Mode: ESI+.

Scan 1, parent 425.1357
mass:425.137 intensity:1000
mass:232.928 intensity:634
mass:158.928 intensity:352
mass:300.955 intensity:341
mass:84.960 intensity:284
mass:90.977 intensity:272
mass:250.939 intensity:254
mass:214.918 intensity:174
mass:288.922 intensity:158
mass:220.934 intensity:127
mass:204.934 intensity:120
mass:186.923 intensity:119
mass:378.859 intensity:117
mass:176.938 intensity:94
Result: No annotation. The spectrum may be mixed. tR 718 s. Energy setting: 40.

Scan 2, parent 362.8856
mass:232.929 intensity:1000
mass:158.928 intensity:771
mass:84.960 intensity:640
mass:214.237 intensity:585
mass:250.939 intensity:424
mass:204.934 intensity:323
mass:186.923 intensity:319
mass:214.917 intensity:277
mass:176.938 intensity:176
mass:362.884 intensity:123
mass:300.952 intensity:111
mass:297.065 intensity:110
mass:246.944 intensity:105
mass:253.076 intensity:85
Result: Reads as inorganic or metal-containing ion. Confidence 0.80. tR 719 s. Energy setting: 40.

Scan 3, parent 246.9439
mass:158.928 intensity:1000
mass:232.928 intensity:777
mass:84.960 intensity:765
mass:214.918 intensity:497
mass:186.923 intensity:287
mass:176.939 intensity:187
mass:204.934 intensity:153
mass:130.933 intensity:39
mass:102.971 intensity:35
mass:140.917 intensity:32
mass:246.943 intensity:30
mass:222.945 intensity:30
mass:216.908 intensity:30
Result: Reads as inorganic or metal-containing ion. Confidence 0.80. tR 719 s. Energy setting: 40.

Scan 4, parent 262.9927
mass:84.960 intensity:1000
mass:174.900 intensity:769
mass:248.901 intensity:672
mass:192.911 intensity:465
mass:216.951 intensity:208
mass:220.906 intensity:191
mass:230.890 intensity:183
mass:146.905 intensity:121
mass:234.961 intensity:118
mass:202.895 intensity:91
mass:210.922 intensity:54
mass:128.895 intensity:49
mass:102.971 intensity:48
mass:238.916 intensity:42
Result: Reads as inorganic or metal-containing ion. Confidence 0.80. The spectrum may be mixed. tR 719 s. Energy setting: 40.

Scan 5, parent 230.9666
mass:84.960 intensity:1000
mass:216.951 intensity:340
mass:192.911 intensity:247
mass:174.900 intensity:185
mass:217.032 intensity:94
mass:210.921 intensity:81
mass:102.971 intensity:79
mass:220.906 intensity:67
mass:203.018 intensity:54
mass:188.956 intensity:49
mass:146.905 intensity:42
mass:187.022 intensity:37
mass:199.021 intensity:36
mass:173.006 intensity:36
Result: Reads as inorganic or metal-containing ion. Confidence 0.80. The spectrum may be mixed. tR 719 s. Energy setting: 40.

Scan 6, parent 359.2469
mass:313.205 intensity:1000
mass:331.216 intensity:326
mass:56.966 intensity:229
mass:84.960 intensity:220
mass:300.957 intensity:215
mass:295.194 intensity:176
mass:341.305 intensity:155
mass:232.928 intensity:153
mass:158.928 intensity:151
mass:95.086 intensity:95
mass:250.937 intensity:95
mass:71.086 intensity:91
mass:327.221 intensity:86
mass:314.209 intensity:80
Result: Precursor loses C2H4 to 331.216, C2H6O to 313.205. Fragments with one fitting formula: 95.086 C7H11+, 71.086 C5H11+. tR 719 s. Energy setting: 40.

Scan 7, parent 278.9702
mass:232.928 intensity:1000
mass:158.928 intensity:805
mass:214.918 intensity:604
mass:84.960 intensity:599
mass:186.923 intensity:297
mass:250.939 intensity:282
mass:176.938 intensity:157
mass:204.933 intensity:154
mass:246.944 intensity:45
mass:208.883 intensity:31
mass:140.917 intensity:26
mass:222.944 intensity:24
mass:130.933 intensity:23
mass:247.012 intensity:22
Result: Reads as inorganic or metal-containing ion. Confidence 0.80. tR 719 s. Energy setting: 40.

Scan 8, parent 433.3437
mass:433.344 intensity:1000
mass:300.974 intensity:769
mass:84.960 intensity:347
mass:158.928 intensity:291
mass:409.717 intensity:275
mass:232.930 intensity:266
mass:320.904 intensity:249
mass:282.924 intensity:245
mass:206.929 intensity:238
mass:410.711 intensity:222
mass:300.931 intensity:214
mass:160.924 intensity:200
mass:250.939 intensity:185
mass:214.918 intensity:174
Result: Ion formula probably C29H46NaO+. This ion alone may not settle the call. Some main peaks are unassigned, so the spectrum may be mixed. tR 720 s. Energy setting: 40.

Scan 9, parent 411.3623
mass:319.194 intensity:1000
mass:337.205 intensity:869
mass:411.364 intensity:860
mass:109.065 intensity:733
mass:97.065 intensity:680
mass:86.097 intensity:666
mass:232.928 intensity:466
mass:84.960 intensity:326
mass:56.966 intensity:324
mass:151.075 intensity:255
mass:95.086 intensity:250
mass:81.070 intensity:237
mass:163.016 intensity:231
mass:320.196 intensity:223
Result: Fragments with one fitting formula: 109.065 C7H9O+, 97.065 C6H9O+, 95.086 C7H11+, 86.097 C5H12N+, 81.070 C6H9+. Commonly read as 86.097 (leucine or isoleucine immonium), though other structures fit. The spectrum may be mixed. tR 720 s. Energy setting: 40.

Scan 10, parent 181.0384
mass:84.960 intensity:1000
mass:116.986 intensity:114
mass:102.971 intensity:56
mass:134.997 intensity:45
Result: Reads as inorganic or metal-containing ion. Confidence 0.80. tR 720 s. Energy setting: 40.

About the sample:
Organism: Triticum aestivum
MS platform: Thermo Q Exactive HF-X Orbitrap
This injection: material: grain; strain: Zhengmai 7698; extract: 80% methanol; method: positive polarity, C18; chromatography: Reversed phase; Thermo Hypersil GOLD C18 (100 x 2.1mm, 1.9um); sample source: wheat grains
Title: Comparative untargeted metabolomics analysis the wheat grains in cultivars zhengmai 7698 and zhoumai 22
